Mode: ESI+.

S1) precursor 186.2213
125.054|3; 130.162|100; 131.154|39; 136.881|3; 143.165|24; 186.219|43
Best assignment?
Ion formula probably C12H28N+. This scan alone may not settle the call. Some main peaks are unassigned, so the spectrum may be mixed. Elutes at 11.5 min.

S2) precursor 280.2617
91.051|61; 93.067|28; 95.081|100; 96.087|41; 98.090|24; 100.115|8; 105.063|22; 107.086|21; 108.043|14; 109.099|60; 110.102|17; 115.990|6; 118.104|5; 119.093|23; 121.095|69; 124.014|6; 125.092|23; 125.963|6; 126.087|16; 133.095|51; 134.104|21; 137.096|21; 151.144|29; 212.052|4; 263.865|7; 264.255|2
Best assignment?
Ion formula probably C18H34NO+. Some main peaks are unassigned, so the spectrum may be mixed. Elutes at 10.6 min.

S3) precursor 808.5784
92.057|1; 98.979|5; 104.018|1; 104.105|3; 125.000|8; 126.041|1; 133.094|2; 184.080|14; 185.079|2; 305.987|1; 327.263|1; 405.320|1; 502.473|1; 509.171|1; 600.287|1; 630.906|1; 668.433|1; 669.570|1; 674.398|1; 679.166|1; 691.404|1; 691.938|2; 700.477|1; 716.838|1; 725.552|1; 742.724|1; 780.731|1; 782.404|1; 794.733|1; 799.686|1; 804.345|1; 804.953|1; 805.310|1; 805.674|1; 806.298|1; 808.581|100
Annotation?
Ion formula probably C46H83NO8P+. Elutes at 10.6 min.

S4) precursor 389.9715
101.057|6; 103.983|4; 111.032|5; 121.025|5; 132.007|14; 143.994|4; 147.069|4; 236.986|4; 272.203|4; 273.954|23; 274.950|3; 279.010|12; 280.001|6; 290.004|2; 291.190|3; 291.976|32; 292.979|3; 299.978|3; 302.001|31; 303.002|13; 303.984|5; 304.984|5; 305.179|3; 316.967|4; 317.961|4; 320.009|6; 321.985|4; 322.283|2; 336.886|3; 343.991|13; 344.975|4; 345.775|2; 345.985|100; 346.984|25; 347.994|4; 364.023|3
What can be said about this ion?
Reads as inorganic or metal-containing ion. This scan alone may not settle the call. Elutes at 15.1 min.

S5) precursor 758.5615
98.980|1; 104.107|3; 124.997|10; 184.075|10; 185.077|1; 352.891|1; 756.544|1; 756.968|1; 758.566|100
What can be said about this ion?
Ion formula probably C42H81NO8P+. This ion alone may not settle the call. Elutes at 15.1 min.

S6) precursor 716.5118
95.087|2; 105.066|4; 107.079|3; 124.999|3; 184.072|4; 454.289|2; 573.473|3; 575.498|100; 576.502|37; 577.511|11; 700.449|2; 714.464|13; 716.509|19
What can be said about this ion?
Ion formula probably C39H75NO8P+. This scan alone may not settle the call. Elutes at 11.2 min.
Peak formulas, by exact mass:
- 575.498 C37H67O4+

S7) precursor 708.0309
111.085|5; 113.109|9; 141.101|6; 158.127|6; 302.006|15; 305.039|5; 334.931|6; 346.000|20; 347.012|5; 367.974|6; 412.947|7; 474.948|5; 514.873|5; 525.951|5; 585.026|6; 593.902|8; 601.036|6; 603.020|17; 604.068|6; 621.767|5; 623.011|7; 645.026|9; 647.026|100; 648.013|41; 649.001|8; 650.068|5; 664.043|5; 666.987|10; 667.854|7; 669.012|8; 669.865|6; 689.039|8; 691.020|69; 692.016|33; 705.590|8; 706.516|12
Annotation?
Mass differences fit C2H4O2 to 648.013. Small ions: 158.127 C7H16N3O+. Formula: undetermined. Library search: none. Elutes at 15.2 min.

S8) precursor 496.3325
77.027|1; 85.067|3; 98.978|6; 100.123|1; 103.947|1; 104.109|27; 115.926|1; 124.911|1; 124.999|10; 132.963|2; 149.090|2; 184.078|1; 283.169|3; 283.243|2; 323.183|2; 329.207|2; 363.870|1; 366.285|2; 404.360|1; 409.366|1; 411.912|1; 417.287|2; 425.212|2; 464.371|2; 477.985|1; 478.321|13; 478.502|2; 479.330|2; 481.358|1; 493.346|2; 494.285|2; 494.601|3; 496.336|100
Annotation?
Ion formula probably C24H51NO7P+. This scan alone may not settle the call. Elutes at 10.2 min.

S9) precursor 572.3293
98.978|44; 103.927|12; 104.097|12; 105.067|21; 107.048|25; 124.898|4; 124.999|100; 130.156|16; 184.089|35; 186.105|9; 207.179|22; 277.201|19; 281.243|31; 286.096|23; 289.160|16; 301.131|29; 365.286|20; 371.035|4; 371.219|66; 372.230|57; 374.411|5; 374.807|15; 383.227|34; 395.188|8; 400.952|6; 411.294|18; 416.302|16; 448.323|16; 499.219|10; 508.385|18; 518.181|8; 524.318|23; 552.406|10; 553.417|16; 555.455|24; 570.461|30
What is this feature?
Ion formula probably C29H51NO8P+. This scan alone may not settle the call. Elutes at 11.3 min.

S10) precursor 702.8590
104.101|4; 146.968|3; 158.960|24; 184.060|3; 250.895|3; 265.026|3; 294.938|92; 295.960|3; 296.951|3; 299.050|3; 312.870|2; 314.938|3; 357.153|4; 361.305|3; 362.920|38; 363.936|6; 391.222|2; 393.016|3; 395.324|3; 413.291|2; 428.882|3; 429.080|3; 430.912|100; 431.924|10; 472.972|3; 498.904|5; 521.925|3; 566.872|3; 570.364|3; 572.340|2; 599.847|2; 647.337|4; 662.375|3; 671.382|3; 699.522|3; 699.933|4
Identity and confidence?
Reads as salt cluster ion (C10H10O20Na11+). Elutes at 15.1 min.

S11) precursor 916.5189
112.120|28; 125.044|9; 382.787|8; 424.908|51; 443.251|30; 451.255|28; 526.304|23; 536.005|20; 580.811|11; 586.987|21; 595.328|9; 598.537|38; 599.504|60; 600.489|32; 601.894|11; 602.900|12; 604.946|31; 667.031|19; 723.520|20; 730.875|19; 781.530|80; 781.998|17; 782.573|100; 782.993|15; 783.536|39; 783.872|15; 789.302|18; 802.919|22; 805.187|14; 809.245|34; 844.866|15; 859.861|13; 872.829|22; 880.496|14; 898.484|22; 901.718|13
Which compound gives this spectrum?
Ion formula probably C46H78NO17+. Some main peaks are unassigned, so the spectrum may be mixed. Elutes at 15.1 min.

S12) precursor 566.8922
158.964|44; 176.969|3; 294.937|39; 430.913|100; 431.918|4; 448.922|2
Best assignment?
Reads as inorganic or metal-containing ion. Elutes at 14.6 min.

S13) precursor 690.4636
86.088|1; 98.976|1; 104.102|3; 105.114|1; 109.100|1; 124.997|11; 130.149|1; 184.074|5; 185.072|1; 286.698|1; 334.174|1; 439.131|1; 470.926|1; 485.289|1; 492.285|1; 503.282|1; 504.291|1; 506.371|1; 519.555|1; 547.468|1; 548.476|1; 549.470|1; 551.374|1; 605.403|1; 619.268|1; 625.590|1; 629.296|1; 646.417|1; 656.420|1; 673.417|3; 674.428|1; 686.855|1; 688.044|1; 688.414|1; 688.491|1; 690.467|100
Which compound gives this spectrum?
Ion formula probably C36H69NO9P+. Elutes at 11.4 min.

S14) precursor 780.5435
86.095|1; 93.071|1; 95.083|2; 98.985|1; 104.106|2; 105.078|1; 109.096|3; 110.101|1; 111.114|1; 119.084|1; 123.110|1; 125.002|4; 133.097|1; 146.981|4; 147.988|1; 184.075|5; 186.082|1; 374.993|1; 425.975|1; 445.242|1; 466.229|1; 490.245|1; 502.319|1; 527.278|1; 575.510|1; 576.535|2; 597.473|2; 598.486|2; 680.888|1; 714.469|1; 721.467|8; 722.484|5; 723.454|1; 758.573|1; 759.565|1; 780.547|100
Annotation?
Ion formula probably C42H80NNaO8P+. Class: Glycerophospholipids. Elutes at 15.1 min.
Peak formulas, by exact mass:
- 86.095 C5H12N+
- 104.106 C5H14NO+
- 119.084 C9H11+
- 146.981 C2H5NaO4P+
- 184.075 C12H10NO+
- 466.229 C22H38NNaO6P+
- 598.486 C33H70NNaO4P+
- 722.484 C39H72NaO8P+•
- 780.547 C42H80NNaO8P+ (precursor)

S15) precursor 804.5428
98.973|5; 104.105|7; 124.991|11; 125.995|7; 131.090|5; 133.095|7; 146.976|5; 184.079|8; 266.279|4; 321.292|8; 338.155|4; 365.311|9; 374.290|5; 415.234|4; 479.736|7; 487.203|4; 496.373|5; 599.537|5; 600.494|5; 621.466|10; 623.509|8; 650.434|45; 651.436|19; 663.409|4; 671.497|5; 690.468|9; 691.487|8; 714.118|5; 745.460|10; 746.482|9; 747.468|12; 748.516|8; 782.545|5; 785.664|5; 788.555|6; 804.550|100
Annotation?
Ion formula probably C44H80NNaO8P+. This scan alone may not settle the call. Elutes at 11.7 min.

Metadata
Organism: Homo sapiens
Mass spectrometer: micrOTOF-Q II
Data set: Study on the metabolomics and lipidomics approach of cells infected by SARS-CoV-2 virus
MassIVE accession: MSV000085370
